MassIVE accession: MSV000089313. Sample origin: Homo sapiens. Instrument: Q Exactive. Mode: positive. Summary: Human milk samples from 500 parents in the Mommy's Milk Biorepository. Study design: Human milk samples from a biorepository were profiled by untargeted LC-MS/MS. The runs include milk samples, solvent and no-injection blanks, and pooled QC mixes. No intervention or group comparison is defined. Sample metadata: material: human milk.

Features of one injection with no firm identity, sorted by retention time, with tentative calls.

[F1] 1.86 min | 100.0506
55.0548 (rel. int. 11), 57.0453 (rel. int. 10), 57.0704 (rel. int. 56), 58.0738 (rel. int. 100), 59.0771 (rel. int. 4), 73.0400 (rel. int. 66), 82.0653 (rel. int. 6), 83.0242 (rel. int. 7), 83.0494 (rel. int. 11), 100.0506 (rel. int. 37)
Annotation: Ion C3H6N3O+, likely [M+H]+ of C3H5N3O; structure open. Some main peaks are unassigned, so the spectrum may be mixed.

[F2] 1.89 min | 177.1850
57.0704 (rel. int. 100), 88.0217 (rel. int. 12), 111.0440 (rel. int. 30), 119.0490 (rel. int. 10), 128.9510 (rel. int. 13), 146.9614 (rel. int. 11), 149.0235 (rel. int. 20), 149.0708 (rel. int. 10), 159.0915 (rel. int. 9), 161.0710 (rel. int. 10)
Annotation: Tentative composition C10H25O2+.

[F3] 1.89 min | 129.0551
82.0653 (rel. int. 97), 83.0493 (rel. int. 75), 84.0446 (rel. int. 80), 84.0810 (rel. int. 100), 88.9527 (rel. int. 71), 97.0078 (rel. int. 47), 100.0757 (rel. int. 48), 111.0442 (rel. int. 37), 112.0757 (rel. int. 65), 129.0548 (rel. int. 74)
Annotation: Precursor loses H2O to 111.0442, CH2O2 to 83.0493. Fragments with one fitting formula: 111.0442 C6H7O2+, 84.0446 C4H6NO+, 83.0493 C5H7O+. Commonly read as 84.0446 (glutamate or glutamine fragment), though other structures fit. No formula scored well. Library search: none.

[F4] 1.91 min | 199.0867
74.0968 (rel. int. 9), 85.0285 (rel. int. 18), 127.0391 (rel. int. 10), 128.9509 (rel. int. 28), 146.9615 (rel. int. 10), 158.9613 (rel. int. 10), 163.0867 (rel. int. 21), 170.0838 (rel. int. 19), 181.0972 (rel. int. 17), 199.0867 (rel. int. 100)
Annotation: Fragments with one fitting formula: 74.0968 C4H12N+. No formula scored well. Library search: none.

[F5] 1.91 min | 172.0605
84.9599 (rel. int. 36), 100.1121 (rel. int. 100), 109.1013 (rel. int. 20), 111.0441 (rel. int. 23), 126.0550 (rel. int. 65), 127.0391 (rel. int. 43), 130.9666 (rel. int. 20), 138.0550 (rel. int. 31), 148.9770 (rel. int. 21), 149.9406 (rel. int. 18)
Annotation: Ion formula C7H10NO4+; adduct and structure open. This scan alone may not settle the call.

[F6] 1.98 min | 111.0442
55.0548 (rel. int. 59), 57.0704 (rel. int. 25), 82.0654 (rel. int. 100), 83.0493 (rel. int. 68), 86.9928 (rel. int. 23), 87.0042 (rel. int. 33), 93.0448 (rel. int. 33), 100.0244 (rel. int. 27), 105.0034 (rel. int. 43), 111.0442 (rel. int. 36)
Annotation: Ion C6H7O2+, likely [M+H]+ of C6H6O2; structure open.

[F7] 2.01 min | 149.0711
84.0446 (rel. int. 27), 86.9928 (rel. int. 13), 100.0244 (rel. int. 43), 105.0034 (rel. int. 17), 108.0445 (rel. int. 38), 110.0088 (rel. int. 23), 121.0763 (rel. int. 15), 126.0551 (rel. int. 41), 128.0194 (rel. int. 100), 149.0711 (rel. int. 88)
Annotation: Ion formula C8H9N2O+; adduct and structure open. Another ion of the same compound would help confirm this. Some main peaks are unassigned, so the spectrum may be mixed.

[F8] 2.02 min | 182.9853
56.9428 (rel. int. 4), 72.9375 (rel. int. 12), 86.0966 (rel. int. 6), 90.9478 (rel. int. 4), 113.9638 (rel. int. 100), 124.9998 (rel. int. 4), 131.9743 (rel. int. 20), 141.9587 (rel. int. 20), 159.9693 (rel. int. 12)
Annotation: Reads as inorganic or metal-containing ion. Estimated probability 0.80.

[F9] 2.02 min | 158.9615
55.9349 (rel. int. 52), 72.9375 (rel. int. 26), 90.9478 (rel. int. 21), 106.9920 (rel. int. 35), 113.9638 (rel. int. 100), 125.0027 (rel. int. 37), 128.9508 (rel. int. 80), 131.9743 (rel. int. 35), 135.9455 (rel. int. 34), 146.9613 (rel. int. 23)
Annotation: Reads as inorganic or metal-containing ion. Estimated probability 0.80.

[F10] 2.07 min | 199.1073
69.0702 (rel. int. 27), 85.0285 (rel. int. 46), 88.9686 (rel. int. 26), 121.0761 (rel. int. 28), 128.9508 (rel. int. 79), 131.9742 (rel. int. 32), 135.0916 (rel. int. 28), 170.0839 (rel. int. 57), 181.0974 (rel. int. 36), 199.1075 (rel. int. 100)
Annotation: Tentative composition C9H15N2O3+. Estimated probability 0.52.
Fragment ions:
  69.0702 = C5H9+
  85.0285 = C4H5O2+
  121.0761 = C7H9N2+ (loss of C2H6O3)
  135.0916 = C8H11N2+ (loss of CH2O2 + H2O)
  181.0974 = C9H13N2O2+ (loss of H2O)
  199.1075 = precursor

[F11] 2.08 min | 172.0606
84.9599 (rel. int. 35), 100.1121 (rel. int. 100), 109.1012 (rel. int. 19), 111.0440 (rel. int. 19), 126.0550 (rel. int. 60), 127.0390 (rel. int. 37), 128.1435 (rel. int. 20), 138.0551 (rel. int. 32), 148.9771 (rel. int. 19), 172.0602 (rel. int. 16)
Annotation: Ion formula C7H10NO4+; adduct and structure open. This scan alone may not settle the call.

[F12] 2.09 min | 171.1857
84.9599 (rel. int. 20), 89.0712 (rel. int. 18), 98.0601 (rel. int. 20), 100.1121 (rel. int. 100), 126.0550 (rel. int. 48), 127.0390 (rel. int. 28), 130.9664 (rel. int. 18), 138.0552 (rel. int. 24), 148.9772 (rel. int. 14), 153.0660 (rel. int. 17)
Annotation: Ion C10H23N2+, likely [M+H]+ of C10H22N2; structure open. Some main peaks are unassigned, so the spectrum may be mixed.

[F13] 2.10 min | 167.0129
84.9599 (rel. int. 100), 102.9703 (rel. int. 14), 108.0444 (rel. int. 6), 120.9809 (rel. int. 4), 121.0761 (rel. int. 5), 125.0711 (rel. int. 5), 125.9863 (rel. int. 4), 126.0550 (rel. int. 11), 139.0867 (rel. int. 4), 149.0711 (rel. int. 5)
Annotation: Likely calcium adduct ion: CaC5H7N2O2+. Estimated probability 0.65.

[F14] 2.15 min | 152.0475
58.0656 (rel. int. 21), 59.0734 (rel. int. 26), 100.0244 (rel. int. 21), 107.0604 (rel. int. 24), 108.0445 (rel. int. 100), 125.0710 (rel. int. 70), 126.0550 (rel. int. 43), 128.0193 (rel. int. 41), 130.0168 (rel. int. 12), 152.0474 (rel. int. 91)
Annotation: Fragments with one fitting formula: 108.0445 C6H6NO+, 58.0656 C3H8N+. No formula scored well. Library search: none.

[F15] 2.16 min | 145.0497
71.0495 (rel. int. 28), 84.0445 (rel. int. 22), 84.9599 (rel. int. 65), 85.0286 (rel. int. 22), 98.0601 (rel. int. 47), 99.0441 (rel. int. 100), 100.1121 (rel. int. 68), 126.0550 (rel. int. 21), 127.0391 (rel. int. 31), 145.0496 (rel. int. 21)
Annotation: Ion formula C6H9O4+; adduct and structure open.

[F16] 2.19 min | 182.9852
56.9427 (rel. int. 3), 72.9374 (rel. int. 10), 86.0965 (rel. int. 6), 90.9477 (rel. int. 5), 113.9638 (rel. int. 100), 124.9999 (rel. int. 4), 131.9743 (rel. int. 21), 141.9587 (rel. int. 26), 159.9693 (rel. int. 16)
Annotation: Reads as inorganic or metal-containing ion. Estimated probability 0.80.

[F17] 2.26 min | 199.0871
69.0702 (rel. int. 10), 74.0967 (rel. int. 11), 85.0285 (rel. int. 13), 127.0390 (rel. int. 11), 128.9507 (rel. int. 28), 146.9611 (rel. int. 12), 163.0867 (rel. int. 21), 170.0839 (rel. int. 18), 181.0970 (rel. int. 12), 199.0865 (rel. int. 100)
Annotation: Fragments with one fitting formula: 69.0702 C5H9+. No formula scored well. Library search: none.

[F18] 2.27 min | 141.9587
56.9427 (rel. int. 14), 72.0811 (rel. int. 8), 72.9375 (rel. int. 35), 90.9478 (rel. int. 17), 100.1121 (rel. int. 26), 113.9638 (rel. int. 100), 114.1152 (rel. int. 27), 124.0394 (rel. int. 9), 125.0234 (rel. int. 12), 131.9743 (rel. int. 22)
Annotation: Reads as inorganic or metal-containing ion. Estimated probability 0.80.

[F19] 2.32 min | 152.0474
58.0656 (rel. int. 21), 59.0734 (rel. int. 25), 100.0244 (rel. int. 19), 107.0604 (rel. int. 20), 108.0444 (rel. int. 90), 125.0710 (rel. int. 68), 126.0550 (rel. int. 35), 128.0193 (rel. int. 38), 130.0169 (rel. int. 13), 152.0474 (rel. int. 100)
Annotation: Tentative composition C6H11KNO+. Another ion of the same compound would help confirm this. Some main peaks are unassigned, so the spectrum may be mixed.

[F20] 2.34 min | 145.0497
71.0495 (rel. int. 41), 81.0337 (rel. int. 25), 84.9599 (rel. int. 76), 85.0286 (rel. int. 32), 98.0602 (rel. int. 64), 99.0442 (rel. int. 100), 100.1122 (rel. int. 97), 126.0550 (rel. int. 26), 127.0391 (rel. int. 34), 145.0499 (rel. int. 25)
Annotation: Precursor loses H2O to 127.0391, CH2O2 to 99.0442, C2H4O2 to 85.0286, C2H2O3 to 71.0495. Fragments with one fitting formula: 127.0391 C6H7O3+, 99.0442 C5H7O2+, 85.0286 C4H5O2+, 81.0337 C5H5O+, 71.0495 C4H7O+. No formula scored well. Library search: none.

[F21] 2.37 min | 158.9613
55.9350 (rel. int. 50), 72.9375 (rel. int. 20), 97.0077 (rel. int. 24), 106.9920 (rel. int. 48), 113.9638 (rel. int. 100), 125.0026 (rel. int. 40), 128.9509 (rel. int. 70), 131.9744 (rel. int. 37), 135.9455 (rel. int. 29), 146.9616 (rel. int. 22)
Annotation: Reads as inorganic or metal-containing ion. Estimated probability 0.80.

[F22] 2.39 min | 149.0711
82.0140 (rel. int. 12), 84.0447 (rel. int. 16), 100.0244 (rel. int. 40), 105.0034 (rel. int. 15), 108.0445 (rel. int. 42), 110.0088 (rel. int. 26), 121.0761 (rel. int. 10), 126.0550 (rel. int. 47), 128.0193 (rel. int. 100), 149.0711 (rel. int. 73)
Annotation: Tentative composition C8H9N2O+. This scan alone may not settle the call. Some main peaks are unassigned, so the spectrum may be mixed.

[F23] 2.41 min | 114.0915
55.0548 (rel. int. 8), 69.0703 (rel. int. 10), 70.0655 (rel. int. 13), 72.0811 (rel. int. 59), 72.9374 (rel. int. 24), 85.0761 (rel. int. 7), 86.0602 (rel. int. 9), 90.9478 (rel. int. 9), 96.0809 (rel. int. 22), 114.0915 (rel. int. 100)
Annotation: Ion C6H12NO+, likely [M+H]+ of C6H11NO; structure open. Estimated probability 0.85.
Fragment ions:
  55.0548 = C4H7+ (loss of C2H5NO)
  69.0703 = C5H9+ (loss of CH3NO)
  70.0655 = C4H8N+ (loss of C2H4O)
  72.0811 = C4H10N+ (loss of C2H2O)
  86.0602 = C4H8NO+ (loss of C2H4)
  96.0809 = C6H10N+ (loss of H2O)
  114.0915 = precursor
Ranked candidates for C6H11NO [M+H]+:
  3-iminohexan-2-one, CCCC(=N)C(C)=O: 0.08
  2-Acetylpyrrolidine, CC(=O)C1CCCN1: 0.05
  5-iminohexan-2-one, CC(=N)CCC(C)=O: 0.03
  other: 0.84

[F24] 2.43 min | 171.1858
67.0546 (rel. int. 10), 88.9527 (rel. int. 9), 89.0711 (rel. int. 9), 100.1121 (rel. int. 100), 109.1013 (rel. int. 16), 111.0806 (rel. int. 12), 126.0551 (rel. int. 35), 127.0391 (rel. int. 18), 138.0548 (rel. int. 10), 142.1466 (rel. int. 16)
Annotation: Ion C10H23N2+, likely [M+H]+ of C10H22N2; structure open. Estimated probability 0.90.
Fragment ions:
  67.0546 = C5H7+
  100.1121 = C6H14N+ (loss of C4H9N)

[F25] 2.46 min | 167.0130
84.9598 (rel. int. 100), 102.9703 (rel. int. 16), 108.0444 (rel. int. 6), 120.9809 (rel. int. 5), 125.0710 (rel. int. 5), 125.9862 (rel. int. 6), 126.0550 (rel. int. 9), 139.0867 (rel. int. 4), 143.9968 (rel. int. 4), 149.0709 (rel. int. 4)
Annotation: Likely calcium adduct ion: CaC5H7N2O2+. Estimated probability 0.65.

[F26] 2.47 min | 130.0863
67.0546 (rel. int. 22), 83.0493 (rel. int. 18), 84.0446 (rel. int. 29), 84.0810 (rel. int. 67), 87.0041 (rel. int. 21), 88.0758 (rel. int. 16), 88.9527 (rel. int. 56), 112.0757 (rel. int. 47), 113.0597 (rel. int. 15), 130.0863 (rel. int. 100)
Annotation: Ion C6H12NO2+, likely [M+H]+ of C6H11NO2; structure open. Estimated probability 0.82.
Fragment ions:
  67.0546 = C5H7+ (loss of CH5NO2)
  83.0493 = C5H7O+ (loss of CH5NO)
  84.0446 = C4H6NO+ (loss of C2H6O)
  84.0810 = C5H10N+ (loss of CH2O2)
  88.0758 = C4H10NO+ (loss of C2H2O)
  112.0757 = C6H10NO+ (loss of H2O)
  113.0597 = C6H9O2+ (loss of NH3)
  130.0863 = precursor

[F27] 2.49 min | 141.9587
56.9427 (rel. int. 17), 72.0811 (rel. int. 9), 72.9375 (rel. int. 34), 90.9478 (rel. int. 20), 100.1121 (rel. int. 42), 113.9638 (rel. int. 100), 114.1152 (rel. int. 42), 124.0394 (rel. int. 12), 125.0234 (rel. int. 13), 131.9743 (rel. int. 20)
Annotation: Reads as inorganic or metal-containing ion. Estimated probability 0.80.

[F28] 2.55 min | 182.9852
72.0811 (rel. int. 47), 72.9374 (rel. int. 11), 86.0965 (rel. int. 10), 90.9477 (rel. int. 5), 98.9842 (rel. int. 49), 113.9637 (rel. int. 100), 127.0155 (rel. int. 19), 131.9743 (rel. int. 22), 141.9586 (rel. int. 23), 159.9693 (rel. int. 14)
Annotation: Reads as inorganic or metal-containing ion. Estimated probability 0.80.

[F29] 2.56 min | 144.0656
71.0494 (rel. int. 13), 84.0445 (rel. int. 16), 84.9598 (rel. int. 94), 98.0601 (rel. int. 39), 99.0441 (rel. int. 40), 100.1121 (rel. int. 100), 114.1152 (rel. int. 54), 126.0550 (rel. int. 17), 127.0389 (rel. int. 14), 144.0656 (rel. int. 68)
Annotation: Ion formula C6H10NO3+; adduct and structure open. Some main peaks are unassigned, so the spectrum may be mixed.

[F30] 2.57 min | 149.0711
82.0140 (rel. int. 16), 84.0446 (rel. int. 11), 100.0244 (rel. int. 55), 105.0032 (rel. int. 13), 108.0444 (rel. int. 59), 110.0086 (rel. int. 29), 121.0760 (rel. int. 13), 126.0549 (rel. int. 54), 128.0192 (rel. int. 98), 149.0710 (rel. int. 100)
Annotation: Tentative composition C8H9N2O+. This scan alone may not settle the call. Some main peaks are unassigned, so the spectrum may be mixed.

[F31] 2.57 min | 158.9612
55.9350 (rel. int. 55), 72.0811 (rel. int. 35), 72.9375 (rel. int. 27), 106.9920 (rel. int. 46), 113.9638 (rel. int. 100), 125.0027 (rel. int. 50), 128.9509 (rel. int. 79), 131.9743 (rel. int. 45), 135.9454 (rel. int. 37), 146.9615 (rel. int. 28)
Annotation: Reads as inorganic or metal-containing ion. Estimated probability 0.80.

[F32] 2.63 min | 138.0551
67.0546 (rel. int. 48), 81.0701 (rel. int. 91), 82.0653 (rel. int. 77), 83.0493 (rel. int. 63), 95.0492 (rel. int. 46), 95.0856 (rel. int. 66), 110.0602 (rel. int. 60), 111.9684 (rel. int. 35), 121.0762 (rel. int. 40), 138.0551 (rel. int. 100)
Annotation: Ion formula C7H8NO2+; adduct and structure open. Estimated probability 0.99.
Fragment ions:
  67.0546 = C5H7+ (loss of C2HNO2)
  82.0653 = C5H8N+ (loss of C2O2)
  83.0493 = C5H7O+ (loss of C2HNO)
  95.0492 = C6H7O+ (loss of HNCO)
  110.0602 = C6H8NO+ (loss of CO)
  138.0551 = precursor

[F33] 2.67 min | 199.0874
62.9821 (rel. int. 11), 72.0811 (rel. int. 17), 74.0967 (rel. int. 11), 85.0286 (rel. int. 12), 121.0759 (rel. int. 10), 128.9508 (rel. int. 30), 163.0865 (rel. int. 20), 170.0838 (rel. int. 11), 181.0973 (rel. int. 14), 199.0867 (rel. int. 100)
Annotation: Tentative composition C12H11N2O+. This scan alone may not settle the call.

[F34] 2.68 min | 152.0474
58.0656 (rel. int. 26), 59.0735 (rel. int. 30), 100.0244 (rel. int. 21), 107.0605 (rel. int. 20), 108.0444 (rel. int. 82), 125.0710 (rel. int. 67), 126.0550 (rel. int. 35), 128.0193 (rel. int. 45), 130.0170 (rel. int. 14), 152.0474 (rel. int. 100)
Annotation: Fragments with one fitting formula: 108.0444 C6H6NO+, 58.0656 C3H8N+. No formula scored well. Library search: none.
